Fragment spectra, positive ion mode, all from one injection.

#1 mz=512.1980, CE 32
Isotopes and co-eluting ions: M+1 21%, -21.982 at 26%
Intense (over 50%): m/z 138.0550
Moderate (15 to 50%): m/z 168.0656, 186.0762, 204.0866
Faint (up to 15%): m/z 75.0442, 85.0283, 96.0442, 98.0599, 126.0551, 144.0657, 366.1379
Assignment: [M+H-H2O]+ of C20H35NO15; a weak lead is globo-H, CC(=O)NC1C(O)OC(CO)C(O)C1OC1OC(CO)C(O)C(O)C1OC1OC(C)C(O)C(O)C1O or something close to it. Class: Organooxygen compounds. Elutes at 0.8 min.
Peaks:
75.0442: C3H7O2+
96.0442: C5H6NO+
126.0551: C6H8NO2+
138.0550: C7H8NO2+
144.0657: C6H10NO3+
168.0656: C8H10NO3+
186.0762: C8H12NO4+
204.0866: C8H14NO5+
Possible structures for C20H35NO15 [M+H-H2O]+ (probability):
globo-H, CC(=O)NC1C(O)OC(CO)C(O)C1OC1OC(CO)C(O)C(O)C1OC1OC(C)C(O)C(O)C1O: 0.31
Glycan Le-X Trisaccharide, CC(=O)NC1C(O)OC(CO)C(OC2OC(CO)C(O)C(O)C2O)C1OC1OC(C)C(O)C(O)C1O: 0.08
Glycan Le-A Trisaccharide, CC(=O)NC1C(O)OC(CO)C(OC2OC(C)C(O)C(O)C2O)C1OC1OC(CO)C(O)C(O)C1O: 0.06
not listed: 0.55

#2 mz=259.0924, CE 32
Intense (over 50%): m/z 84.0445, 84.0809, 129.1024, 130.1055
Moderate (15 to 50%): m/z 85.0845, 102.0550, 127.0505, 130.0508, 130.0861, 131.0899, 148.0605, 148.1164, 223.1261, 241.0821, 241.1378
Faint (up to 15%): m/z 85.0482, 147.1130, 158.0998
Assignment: C10H15N2O6+; most likely C10H14N2O6 as [M+H]+. No structure assigned. The spectrum may be mixed. Elutes at 0.8 min.
Peaks:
84.0445: C4H6NO+ loss of C6H9NO5
84.0809: C5H10N+ loss of C5H5NO6
102.0550: C4H8NO2+ loss of C6H7NO4
127.0505: C5H7N2O2+ loss of C5H8O4
129.1024: C6H13N2O+ loss of C4H2O5
130.0508: C5H8NO3+ loss of C5H7NO3
130.0861: C6H12NO2+ loss of C4H3NO4
148.0605: C5H10NO4+ loss of C5H5NO2
241.0821: C10H13N2O5+ loss of H2O

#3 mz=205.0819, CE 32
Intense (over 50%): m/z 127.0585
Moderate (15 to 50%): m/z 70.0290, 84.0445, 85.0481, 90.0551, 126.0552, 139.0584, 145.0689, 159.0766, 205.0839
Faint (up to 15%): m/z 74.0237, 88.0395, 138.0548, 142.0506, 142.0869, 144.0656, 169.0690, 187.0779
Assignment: Composition C7H13N2O5+; not identified further. A better scan would help confirm this. The spectrum may be mixed. Elutes at 0.8 min.

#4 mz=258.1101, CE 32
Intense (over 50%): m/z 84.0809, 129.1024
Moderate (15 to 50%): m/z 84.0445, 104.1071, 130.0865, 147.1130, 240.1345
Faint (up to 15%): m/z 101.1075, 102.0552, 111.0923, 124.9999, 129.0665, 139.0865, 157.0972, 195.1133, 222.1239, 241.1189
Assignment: Composition C8H21NO6P+; not identified further. The spectrum may be mixed. Elutes at 0.8 min.

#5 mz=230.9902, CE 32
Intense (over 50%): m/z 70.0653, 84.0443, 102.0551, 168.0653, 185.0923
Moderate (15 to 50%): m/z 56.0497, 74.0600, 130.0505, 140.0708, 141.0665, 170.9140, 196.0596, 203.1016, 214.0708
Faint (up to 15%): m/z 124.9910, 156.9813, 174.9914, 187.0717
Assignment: No confident match or formula. The spectrum may be mixed. Elutes at 0.8 min.

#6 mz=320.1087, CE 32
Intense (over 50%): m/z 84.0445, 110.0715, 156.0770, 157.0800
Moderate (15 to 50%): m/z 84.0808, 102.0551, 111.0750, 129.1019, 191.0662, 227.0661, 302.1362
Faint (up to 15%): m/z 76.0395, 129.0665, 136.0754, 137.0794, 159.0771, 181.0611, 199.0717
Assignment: [M+H]+ of C11H17N3O8; a weak lead is Glutamyl-aspartyl-glycine, NC(CCC(=O)O)C(=O)NC(CC(=O)O)C(=O)NCC(=O)O or something close to it. The spectrum may be mixed. Elutes at 0.8 min.
Peaks:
76.0395: C2H6NO2+
84.0445: C4H6NO+
84.0808: C5H10N+
102.0551: C4H8NO2+
110.0715: C5H8N3+
129.0665: C5H9N2O2+ loss of C6H9NO6
129.1019: C6H13N2O+ loss of C5H5NO7
136.0754: C8H10NO+ loss of C3H8N2O7
156.0770: C6H10N3O2+ loss of C5H8O6
159.0771: C6H11N2O3+ loss of C5H7NO5
181.0611: C8H9N2O3+ loss of C3H9NO5
191.0662: C6H11N2O5+ loss of C5H7NO3
199.0717: C8H11N2O4+ loss of C3H7NO4
227.0661: C9H11N2O5+ loss of C2H7NO3
Possible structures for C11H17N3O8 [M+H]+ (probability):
Glutamyl-aspartyl-glycine, NC(CCC(=O)O)C(=O)NC(CC(=O)O)C(=O)NCC(=O)O: 0.38
not listed: 0.62

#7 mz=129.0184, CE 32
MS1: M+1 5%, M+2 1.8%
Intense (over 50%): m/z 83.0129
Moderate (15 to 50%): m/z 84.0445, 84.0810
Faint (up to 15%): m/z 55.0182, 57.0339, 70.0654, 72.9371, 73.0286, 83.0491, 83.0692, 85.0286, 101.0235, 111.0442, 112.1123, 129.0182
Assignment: Mass differences fit CH2O2 to 83.0129, C2H2O3 to 55.0182. Low-mass fragments fit 101.0235 C4H5O3+, 83.0129 C4H3O2+, 55.0182 C3H3O+. Elutes at 0.8 min.

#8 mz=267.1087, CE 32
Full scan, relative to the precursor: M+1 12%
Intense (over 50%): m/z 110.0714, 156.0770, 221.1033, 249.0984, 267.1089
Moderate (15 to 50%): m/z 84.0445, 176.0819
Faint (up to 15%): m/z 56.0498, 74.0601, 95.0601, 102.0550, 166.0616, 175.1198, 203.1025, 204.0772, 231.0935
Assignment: [M+H]+ of C11H14N4O4; a weak lead is O=C1CCC(C(=O)NC(Cc2cnc[nH]2)C(=O)O)N1 or something close to it. Class: Carboxylic acids and derivatives. Elutes at 0.8 min.
Peaks:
74.0601: C3H8NO+ loss of C8H7N3O3
84.0445: C4H6NO+ loss of C7H9N3O3
95.0601: C5H7N2+ loss of C6H8N2O4
110.0714: C5H8N3+ loss of C6H7NO4
156.0770: C6H10N3O2+ loss of C5H5NO2
166.0616: C7H8N3O2+ loss of C4H7NO2
176.0819: C9H10N3O+ loss of C2H5NO3
204.0772: C10H10N3O2+ loss of CH5NO2
221.1033: C10H13N4O2+ loss of CH2O2
249.0984: C11H13N4O3+ loss of H2O
267.1089: precursor
Possible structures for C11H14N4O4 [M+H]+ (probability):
O=C1CCC(C(=O)NC(Cc2cnc[nH]2)C(=O)O)N1: 0.61
not listed: 0.39

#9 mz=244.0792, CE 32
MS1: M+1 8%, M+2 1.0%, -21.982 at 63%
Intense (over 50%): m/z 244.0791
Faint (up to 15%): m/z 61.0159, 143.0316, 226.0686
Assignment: Tentatively N-Acetyl-D-Mannosamine, CC(=O)NC(C=O)C(O)C(O)C(O)CO (C8H15NO6, [M+Na]+). Class: Organooxygen compounds. Elutes at 0.8 min.
Peaks:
143.0316: C4H8NaO4+ loss of C4H7NO2
226.0686: C8H13NNaO5+ loss of H2O
244.0791: precursor
Possible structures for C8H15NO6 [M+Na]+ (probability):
N-Acetyl-D-Mannosamine, CC(=O)NC(C=O)C(O)C(O)C(O)CO: 0.68
N-acetylglucosamine, CC(=O)NC1C(O)OC(CO)C(O)C1O: 0.07
not listed: 0.25

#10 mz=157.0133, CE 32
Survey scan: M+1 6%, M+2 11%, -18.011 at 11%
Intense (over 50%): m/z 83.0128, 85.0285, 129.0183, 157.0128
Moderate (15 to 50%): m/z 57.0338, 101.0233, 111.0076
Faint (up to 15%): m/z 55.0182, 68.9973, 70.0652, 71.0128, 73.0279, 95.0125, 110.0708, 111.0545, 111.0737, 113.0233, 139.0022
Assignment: Mass differences fit CO to 129.0183, CO2 to 113.0233, CH2O2 to 111.0076, C2H2O3 to 83.0128. Low-mass fragments fit 129.0183 C5H5O4+, 113.0233 C5H5O3+, 111.0076 C5H3O3+, 101.0233 C4H5O3+, 85.0285 C4H5O2+, 83.0128 C4H3O2+, 71.0128 C3H3O2+, 55.0182 C3H3O+. Elutes at 0.8 min.

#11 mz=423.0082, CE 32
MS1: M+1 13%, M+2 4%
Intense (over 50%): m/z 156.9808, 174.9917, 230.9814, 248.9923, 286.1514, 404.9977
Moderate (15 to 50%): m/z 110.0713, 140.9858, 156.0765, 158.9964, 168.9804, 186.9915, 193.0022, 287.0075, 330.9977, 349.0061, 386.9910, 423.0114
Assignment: Mass differences fit H2O to 404.9977. Low-mass fragments fit 156.0765 C6H10N3O2+, 110.0713 C5H8N3+. Elutes at 0.8 min.

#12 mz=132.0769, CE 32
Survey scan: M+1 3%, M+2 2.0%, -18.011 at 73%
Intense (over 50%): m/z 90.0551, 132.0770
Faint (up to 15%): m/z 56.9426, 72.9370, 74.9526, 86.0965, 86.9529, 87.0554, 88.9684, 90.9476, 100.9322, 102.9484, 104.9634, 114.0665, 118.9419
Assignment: [M+H]+ of C4H9N3O2, probably Creatine, CN(CC(=O)O)C(=N)N. Class: Carboxylic acids and derivatives. Elutes at 0.8 min.
Peaks:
90.0551: C3H8NO2+ loss of CH2N2
132.0770: precursor
Possible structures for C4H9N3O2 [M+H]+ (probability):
Creatine, CN(CC(=O)O)C(=N)N: 0.86
not listed: 0.14

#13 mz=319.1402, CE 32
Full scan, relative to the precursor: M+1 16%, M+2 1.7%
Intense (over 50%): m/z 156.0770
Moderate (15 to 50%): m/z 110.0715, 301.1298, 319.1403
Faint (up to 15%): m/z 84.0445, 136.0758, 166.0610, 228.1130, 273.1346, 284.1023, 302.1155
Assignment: [M+H]+ of C15H18N4O4; probably YH dipeptide, NC(Cc1ccc(O)cc1)C(=O)NC(Cc1cnc[nH]1)C(=O)O or a near isomer. Class: Carboxylic acids and derivatives. Elutes at 0.8 min.
Peaks:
84.0445: C4H6NO+
110.0715: C5H8N3+
136.0758: C8H10NO+ loss of C7H9N3O3
156.0770: C6H10N3O2+ loss of C9H9NO2
166.0610: C7H8N3O2+ loss of C8H11NO2
273.1346: C14H17N4O2+ loss of CH2O2
301.1298: C15H17N4O3+ loss of H2O
319.1403: precursor
Possible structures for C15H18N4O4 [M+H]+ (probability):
YH dipeptide, NC(Cc1ccc(O)cc1)C(=O)NC(Cc1cnc[nH]1)C(=O)O: 0.76
not listed: 0.24

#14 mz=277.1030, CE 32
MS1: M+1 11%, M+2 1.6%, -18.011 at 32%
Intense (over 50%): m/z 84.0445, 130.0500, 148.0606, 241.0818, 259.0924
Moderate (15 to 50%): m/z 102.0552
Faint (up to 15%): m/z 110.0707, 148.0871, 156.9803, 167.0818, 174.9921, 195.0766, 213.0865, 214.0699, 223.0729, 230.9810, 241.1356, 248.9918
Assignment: [M+H]+ of C10H16N2O7; a weak lead is Glu-glu, NC(CCC(=O)O)C(=O)NC(CCC(=O)O)C(=O)O or something close to it. Class: Carboxylic acids and derivatives. Elutes at 0.8 min.
Peaks:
84.0445: C4H6NO+ loss of C6H11NO6
102.0552: C4H8NO2+ loss of C6H9NO5
130.0500: C5H8NO3+ loss of C5H9NO4
148.0606: C5H10NO4+ loss of C5H7NO3
167.0818: C8H11N2O2+ loss of C2H6O5
195.0766: C9H11N2O3+ loss of CH6O4
213.0865: C9H13N2O4+ loss of CH2O2 + H2O
241.0818: C10H13N2O5+ loss of 2 H2O
259.0924: C10H15N2O6+ loss of H2O
Possible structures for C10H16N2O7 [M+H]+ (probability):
Glu-glu, NC(CCC(=O)O)C(=O)NC(CCC(=O)O)C(=O)O: 0.64
.gamma.-Glutamyl-L-glutamic Acid, NC(CCC(=O)NC(CCC(=O)O)C(=O)O)C(=O)O: 0.03
not listed: 0.33

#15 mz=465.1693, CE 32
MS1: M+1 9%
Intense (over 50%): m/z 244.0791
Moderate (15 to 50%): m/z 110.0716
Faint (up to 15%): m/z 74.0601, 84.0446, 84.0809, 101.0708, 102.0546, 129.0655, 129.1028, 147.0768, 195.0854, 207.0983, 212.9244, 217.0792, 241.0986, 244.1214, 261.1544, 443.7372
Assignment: Tentatively N-Acetyl-D-Mannosamine, CC(=O)NC(C=O)C(O)C(O)C(O)CO (C8H15NO6, [2M+Na]+). Class: Organooxygen compounds. This ion alone may not settle the call. Elutes at 0.8 min.
Peaks:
74.0601: C3H8NO+
84.0446: C4H6NO+
84.0809: C5H10N+
102.0546: C4H8NO2+
129.0655: C5H9N2O2+
129.1028: C6H13N2O+
147.0768: C5H11N2O3+
207.0983: C7H15N2O5+
244.0791: C8H15NNaO6+

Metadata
Mass spectrometer: Thermo Q Exactive HF-X Orbitrap
Run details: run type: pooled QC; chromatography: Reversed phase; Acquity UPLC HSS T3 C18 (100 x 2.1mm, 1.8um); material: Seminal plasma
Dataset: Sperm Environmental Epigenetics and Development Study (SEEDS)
